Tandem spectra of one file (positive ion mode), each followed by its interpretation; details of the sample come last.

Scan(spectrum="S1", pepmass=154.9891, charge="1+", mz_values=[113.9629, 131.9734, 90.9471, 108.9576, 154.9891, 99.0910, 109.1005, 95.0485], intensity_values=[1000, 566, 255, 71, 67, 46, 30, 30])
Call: Likely iron adduct ion: FeC4H7N2O+. Confidence 0.92. RT 1.1 min.

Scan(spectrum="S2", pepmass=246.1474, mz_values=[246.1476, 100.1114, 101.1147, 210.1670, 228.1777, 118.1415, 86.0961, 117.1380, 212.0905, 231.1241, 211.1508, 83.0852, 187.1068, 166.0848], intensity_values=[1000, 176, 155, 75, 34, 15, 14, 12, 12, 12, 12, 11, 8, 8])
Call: C15H20NO2+; most likely C15H19NO2 as [M+H]+. No structure assigned. RT 1.1 min.

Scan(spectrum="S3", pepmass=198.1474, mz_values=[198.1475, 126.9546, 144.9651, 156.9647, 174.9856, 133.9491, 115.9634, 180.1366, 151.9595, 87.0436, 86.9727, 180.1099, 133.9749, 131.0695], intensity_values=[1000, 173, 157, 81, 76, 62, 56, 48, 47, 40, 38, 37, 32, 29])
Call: Tentative composition C11H20NO2+. The call may need more than this one scan. RT 1.2 min.

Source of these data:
Source given for the study: environmental samples
Acquired on: Q Exactive
Preparation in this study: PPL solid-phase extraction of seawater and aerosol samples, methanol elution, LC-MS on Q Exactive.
Study design: Non-targeted metabolomics of solid-phase extracted dissolved organic matter from seawater and sea spray aerosol produced in a marine aerosol reactor tank during induced phytoplankton blooms. Samples come from several bloom stages and blanks.
Run details: extract: PPL solid-phase extraction, methanol elution; time: bloom 2B
Title: IIN - MART2018 Sea Spray Aerosol
Tags: Aerosol, DOM, Sea Spray Aerosol, Non-targted metabolomics
